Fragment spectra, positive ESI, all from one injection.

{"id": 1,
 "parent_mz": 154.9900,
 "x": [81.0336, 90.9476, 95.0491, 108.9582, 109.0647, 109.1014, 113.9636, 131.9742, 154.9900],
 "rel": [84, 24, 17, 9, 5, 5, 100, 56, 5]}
Reads as iron adduct ion (FeC4H7N2O+). Elutes at 279 s.

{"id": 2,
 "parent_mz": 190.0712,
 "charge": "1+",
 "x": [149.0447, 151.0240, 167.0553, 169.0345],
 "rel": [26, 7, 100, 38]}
Reads as siloxane background ion. Elutes at 285 s.

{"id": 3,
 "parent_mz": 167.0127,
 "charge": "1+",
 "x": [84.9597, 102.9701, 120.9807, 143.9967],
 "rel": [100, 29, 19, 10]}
Reads as inorganic or metal-containing ion. Elutes at 285 s.

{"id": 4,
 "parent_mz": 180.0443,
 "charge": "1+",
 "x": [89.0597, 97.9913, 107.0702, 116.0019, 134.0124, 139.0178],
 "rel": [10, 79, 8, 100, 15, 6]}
Reads as calcium adduct ion (CaC6H10N3O+). Elutes at 293 s.

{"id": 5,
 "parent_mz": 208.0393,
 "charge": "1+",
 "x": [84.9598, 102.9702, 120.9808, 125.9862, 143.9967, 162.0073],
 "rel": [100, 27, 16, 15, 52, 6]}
Reads as calcium adduct ion (CaC7H10N3O2+). Elutes at 298 s.

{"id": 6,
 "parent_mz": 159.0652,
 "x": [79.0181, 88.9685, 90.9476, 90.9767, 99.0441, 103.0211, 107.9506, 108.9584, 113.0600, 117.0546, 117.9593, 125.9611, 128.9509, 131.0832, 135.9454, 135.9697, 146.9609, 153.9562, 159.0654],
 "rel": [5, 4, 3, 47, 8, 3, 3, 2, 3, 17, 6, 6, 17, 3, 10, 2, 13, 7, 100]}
Ion formula probably C7H11O4+. Possibly formed in the source. Elutes at 298 s.

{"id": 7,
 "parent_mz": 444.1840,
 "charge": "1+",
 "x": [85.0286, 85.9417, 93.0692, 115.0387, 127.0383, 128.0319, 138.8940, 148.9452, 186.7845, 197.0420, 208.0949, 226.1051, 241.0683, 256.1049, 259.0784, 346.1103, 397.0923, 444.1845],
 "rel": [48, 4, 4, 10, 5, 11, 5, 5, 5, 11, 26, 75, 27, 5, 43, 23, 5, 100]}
Likely formula C18H31NO10 ([M+Na]+, ion C18H31NNaO10+). Elutes at 300 s.
Fragment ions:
- 85.0286 C4H5O2+
- 93.0692 C7H9+
- 115.0387 C5H7O3+
- 127.0383 C6H7O3+
- 128.0319 C3H7NNaO3+
- 197.0420 C7H10NaO5+
- 208.0949 C9H15NNaO3+
- 226.1051 C9H17NNaO4+
- 241.0683 C9H14NaO6+
- 259.0784 C9H16NaO7+ loss of C9H15NO3
- 346.1103 C12H21NNaO9+ loss of C6H10O
- 444.1845 C18H31NNaO10+ precursor

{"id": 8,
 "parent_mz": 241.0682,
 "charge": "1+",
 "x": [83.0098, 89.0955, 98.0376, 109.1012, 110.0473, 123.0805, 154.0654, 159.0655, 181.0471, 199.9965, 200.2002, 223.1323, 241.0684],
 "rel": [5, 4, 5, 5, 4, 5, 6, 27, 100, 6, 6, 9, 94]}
Likely triacetin, CC(=O)OCC(COC(C)=O)OC(C)=O (C9H14O6, [M+Na]+). Class: Glycerolipids. Elutes at 303 s.
Fragment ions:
- 83.0098 C2H4NaO2+ loss of C7H10O4
- 89.0955 C5H13O+ loss of C4HNaO5
- 123.0805 C8H11O+ loss of CH3NaO5
- 159.0655 C7H11O4+ loss of C2H3NaO2
- 181.0471 C7H10NaO4+ loss of C2H4O2
- 241.0684 C9H14NaO6+ precursor
Chance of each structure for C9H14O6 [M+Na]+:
- triacetin, CC(=O)OCC(COC(C)=O)OC(C)=O: 87%
- something else: 13%

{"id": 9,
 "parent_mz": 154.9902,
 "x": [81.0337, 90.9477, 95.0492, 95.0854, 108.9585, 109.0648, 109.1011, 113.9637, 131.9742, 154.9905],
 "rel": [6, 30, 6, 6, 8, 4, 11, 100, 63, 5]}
Reads as iron adduct ion (FeC4H7N2O+). Elutes at 309 s.

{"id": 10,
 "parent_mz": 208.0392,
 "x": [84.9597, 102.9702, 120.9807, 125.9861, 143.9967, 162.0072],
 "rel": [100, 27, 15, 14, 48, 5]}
Reads as calcium adduct ion (CaC7H10N3O2+). Elutes at 319 s.

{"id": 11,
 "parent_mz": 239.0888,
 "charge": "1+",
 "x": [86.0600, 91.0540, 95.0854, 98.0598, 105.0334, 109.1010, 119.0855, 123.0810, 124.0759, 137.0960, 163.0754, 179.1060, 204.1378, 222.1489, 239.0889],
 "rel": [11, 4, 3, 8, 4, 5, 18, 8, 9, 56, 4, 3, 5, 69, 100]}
The ion is C10H16NaO5+. This ion alone may not settle the call. Elutes at 322 s.

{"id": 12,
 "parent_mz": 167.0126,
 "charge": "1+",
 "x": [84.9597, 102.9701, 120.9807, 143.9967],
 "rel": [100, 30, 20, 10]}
Reads as inorganic or metal-containing ion. Elutes at 322 s.

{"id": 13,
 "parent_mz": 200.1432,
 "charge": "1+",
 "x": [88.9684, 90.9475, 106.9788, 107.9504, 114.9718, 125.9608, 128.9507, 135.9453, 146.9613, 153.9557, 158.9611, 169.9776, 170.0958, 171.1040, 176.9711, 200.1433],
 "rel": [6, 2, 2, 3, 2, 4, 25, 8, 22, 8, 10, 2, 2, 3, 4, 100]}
Reads as inorganic or metal-containing ion. Elutes at 325 s.

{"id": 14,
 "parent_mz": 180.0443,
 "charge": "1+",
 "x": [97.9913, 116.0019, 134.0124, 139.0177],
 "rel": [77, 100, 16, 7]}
Reads as calcium adduct ion (CaC6H10N3O+). Elutes at 328 s.

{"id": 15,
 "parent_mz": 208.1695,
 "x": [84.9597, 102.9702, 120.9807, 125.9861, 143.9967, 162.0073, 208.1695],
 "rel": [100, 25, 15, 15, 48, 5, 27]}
Ion formula probably C13H22NO+. This ion alone may not settle the call. Some main peaks are unassigned, so the spectrum may be mixed. Elutes at 333 s.

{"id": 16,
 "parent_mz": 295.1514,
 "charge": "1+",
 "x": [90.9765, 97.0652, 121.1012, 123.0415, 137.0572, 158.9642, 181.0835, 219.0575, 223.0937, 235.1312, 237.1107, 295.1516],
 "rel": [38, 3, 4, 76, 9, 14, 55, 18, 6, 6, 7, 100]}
Likely formula C14H24O5 ([M+Na]+, ion C14H24NaO5+). This scan alone may not settle the call. Elutes at 341 s.
Fragment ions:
- 97.0652 C6H9O+ loss of C8H15NaO4
- 121.1012 C9H13+ loss of C5H11NaO5
- 123.0415 C5H8NaO2+ loss of C9H16O3
- 137.0572 C6H10NaO2+ loss of C8H14O3
- 181.0835 C8H14NaO3+ loss of C6H10O2
- 223.0937 C10H16NaO4+ loss of C4H8O
- 235.1312 C12H20NaO3+ loss of C2H4O2
- 237.1107 C11H18NaO4+ loss of C3H6O
- 295.1516 C14H24NaO5+ precursor

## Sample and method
Source given for the study: environmental samples
Instrument: Q Exactive
Sample: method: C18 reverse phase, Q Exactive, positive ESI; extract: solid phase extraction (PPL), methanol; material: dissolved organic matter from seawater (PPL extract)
Study: Lab ETNP 2017 and 2018
MassIVE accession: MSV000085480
